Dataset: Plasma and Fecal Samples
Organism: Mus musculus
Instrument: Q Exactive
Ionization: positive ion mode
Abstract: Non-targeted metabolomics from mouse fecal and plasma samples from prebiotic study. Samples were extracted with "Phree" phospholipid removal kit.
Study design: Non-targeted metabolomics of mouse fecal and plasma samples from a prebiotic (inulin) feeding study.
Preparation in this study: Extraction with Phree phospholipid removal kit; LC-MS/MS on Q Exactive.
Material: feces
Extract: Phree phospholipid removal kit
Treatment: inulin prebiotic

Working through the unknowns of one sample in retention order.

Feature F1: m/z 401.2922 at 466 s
strong (>30%): 277.217 295.227
medium (5-30%): 81.071 93.071 95.086 97.102 107.086 109.102 125.096 135.117 165.128 203.128 259.206 309.243
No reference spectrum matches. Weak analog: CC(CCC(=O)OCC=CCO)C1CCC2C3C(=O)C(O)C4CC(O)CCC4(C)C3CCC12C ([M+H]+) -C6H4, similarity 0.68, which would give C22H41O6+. Formula: undetermined. Small ions: 125.096 C8H13O+, 109.102 C8H13+, 81.071 C6H9+.

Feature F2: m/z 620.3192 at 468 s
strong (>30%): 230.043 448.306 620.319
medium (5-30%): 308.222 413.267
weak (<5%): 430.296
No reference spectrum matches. Ranked ion formulas (unconfirmed): C29H51NO11P+ 0.50; C34H47NNaO8+ 0.26. Top candidate: [M+H]+ of C29H50NO11P. Assuming C29H51NO11P+: peaks explained: 448.306 C26H42NO5+, 413.267 C19H42O7P+, 308.222 C18H30NO3+, 230.043 C5H13NO7P+.

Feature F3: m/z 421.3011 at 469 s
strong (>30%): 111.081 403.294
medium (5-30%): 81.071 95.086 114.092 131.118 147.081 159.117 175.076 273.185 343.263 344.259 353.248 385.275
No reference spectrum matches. Formula: undetermined. Small ions: 114.092 C6H12NO+, 111.081 C7H11O+, 81.071 C6H9+.

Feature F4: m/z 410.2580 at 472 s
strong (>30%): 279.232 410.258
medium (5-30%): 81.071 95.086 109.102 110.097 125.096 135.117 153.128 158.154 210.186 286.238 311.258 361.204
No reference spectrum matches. Ranked ion formulas (unconfirmed): C19H40NO6S+ 0.83. Top candidate: [M+H]+ of C19H39NO6S. Assuming C19H40NO6S+: main product ions: 311.258 C19H35O3+, 279.232 C18H31O2+, 153.128 C10H17O+.

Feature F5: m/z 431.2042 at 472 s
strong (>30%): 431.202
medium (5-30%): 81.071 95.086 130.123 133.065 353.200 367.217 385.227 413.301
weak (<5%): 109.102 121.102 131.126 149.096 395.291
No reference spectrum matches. Formula: undetermined. Small ions: 130.123 C7H16NO+, 95.086 C7H11+, 81.071 C6H9+.

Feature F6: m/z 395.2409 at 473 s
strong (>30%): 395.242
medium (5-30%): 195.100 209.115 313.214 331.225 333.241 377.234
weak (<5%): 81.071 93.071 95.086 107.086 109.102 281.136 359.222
Assigned ions: 331.225 C19H32NaO3+, 209.115 C10H18NaO3+. Best ion formula, uncertain: C20H36NaO6+.

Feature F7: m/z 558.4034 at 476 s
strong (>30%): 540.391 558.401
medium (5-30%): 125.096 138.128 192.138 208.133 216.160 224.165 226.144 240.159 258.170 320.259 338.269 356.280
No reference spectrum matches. Formula: undetermined. Small ions: 138.128 C9H16N+, 125.096 C8H13O+.

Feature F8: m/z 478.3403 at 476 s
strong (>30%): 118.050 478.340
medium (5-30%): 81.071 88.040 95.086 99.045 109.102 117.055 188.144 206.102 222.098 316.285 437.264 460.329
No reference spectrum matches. Ranked ion formulas (unconfirmed): C28H45N3NaO2+ 0.11. Precursor loses H2O to 460.329. Small ions: 118.050 C4H8NO3+, 117.055 C5H9O3+, 99.045 C5H7O2+.

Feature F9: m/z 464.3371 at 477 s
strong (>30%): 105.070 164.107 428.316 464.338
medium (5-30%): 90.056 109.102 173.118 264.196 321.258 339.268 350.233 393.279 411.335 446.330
[M+H]+ of C27H45NO5; probably Ala-DCA, CC(NC(=O)CCC(C)C1CCC2C3CCC4CC(O)CCC4(C)C3CC(O)C12C)C(=O)O or a near isomer. Class: Steroids and steroid derivatives. A better scan would help confirm this.

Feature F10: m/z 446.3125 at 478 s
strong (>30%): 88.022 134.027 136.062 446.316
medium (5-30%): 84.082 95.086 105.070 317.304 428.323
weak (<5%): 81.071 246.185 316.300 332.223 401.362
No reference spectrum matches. Formula: undetermined. Small ions: 136.062 C5H6N5+, 105.070 C8H9+, 95.086 C7H11+. Possible markers: 136.062 (protonated adenine).

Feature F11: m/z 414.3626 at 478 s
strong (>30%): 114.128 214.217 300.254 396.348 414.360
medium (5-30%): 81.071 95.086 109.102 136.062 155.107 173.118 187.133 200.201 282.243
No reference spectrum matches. Formula: undetermined. Small ions: 173.118 C9H17O3+, 136.062 C5H6N5+, 114.128 C7H16N+. Possible markers: 136.062 (protonated adenine).

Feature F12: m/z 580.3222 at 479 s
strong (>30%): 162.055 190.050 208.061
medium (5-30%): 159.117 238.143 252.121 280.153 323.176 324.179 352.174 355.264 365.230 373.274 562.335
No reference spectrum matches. Formula: undetermined. Small ions: 159.117 C12H15+.

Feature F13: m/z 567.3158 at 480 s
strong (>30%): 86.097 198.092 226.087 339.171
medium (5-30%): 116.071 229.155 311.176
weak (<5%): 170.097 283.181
Best ion formula, uncertain: C31H43N4O6+. A better scan would help confirm this.

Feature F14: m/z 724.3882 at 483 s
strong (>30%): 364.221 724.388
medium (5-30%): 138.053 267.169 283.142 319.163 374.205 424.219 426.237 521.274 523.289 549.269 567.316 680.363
Best ion formula, uncertain: C36H55N5NaO9+. Another ion of the same compound would help confirm this.

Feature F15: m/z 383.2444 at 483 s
strong (>30%): 333.206 383.242
medium (5-30%): 109.102 125.096 133.101 151.112 153.091 203.127 287.201 305.211 315.196 365.232 365.320 366.301
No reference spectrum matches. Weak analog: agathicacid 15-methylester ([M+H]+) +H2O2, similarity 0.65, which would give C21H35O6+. Ranked ion formulas (unconfirmed): C21H35O6+ 0.78. Small ions: 151.112 C10H15O+, 133.101 C10H13+, 125.096 C8H13O+.
